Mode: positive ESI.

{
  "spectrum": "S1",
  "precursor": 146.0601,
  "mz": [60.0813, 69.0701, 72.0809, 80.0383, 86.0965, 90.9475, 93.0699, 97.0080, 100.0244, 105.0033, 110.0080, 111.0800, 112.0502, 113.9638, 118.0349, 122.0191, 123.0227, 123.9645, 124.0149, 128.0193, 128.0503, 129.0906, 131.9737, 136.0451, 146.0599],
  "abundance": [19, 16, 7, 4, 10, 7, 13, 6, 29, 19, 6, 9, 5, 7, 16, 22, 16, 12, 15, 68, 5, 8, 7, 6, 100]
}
Tentative composition C9H8NO+. This scan alone may not settle the call. Eluted at 29 s.

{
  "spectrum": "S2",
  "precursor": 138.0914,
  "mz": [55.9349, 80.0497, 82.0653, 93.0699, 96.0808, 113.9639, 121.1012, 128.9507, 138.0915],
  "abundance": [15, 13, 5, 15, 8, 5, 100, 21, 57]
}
The ion is C8H12NO+. Eluted at 30 s.

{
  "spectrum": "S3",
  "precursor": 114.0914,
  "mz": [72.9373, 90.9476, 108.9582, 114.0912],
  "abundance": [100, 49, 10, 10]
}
Tentative composition C6H12NO+. Much of the strong signal is not assigned to this ion. Eluted at 35 s.

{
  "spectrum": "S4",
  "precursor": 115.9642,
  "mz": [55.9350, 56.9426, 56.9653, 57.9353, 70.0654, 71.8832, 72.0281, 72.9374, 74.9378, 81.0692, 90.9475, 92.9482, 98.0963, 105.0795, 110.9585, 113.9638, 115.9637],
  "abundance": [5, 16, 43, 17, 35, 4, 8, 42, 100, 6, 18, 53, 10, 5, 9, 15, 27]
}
Likely inorganic or metal-containing ion. Eluted at 37 s.

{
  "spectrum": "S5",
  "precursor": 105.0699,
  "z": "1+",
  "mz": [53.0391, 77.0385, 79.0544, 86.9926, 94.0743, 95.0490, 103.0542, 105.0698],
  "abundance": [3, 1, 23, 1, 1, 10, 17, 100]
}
The ion is C8H9+. Eluted at 38 s.

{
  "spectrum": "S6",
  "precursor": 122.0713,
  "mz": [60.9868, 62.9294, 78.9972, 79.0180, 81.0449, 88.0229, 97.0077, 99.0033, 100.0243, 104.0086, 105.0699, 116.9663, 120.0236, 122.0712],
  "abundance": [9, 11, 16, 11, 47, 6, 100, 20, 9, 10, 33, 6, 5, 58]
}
The ion is C6H8N3+. Eluted at 39 s.

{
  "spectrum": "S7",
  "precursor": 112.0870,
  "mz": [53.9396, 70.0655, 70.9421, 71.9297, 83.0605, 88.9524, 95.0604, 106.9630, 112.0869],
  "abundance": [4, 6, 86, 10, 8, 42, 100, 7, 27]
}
Likely Histamine, NCCc1c[nH]cn1 (C5H9N3, [M+H]+). Eluted at 41 s.

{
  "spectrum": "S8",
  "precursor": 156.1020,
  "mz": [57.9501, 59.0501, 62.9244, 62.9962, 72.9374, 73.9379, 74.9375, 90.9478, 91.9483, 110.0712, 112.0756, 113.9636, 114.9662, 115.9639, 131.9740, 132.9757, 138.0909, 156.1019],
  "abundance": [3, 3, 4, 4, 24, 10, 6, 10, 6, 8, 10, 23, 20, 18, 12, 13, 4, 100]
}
The ion is C8H14NO2+. This scan alone may not settle the call. Eluted at 46 s.

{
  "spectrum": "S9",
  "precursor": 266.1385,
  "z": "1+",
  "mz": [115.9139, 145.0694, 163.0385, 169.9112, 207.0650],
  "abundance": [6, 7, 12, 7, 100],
  "annotation": ["", "", "C9H7O3+", "", "C11H11O4+ loss of C3H9N"]
}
Tentative composition C14H20NO4+. Eluted at 49 s.

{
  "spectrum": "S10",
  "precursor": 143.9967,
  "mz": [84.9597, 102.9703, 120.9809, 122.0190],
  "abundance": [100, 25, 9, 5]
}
Likely inorganic or metal-containing ion. Eluted at 50 s.

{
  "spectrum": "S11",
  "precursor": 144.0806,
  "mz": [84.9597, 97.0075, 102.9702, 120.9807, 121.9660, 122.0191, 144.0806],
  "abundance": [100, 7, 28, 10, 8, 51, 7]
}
Tentative composition C10H10N+. This scan alone may not settle the call. Much of the strong signal is not assigned to this ion. Eluted at 51 s.

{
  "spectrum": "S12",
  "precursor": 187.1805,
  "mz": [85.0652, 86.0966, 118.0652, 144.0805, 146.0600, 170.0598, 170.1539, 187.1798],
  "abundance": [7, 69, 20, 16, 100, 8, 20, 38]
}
Ion C10H23N2O+, likely [M+H]+ of C10H22N2O; structure open. Much of the strong signal is not assigned to this ion. Eluted at 55 s.

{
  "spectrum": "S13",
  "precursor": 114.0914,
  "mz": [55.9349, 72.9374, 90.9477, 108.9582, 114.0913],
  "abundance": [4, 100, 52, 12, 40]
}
Tentative composition C6H12NO+. Much of the strong signal is not assigned to this ion. Eluted at 57 s.

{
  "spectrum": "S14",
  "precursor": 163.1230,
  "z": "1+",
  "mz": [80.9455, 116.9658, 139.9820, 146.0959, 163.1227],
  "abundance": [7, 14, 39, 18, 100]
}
Ion C10H15N2+, likely [M+H]+ of C10H14N2; structure open. Eluted at 63 s.

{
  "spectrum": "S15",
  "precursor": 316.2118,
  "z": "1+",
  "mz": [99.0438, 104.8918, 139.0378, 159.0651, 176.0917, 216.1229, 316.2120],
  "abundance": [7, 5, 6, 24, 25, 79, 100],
  "annotation": ["C5H7O2+", "", "", "C7H11O4+", "C7H14NO4+", "C10H18NO4+", "C16H30NO5+ precursor"]
}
[M+H]+ of C16H29NO5; best candidate, uncertain: COC(=O)CCC(=O)OCCN1C(C)(C)CC(O)CC1(C)C. Eluted at 64 s.
Ranked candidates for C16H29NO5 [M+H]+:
COC(=O)CCC(=O)OCCN1C(C)(C)CC(O)CC1(C)C (0.63)
C=C(CC(=O)OC)OOCCN1C(C)(C)CC(O)CC1(C)C (0.06)
COC(=O)CCC(=O)OCCN1C(C)(C)CCC(O)C1(C)C (0.03)
none of these (0.28)

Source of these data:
Source given for the study: environmental samples
MS platform: Q Exactive
Preparation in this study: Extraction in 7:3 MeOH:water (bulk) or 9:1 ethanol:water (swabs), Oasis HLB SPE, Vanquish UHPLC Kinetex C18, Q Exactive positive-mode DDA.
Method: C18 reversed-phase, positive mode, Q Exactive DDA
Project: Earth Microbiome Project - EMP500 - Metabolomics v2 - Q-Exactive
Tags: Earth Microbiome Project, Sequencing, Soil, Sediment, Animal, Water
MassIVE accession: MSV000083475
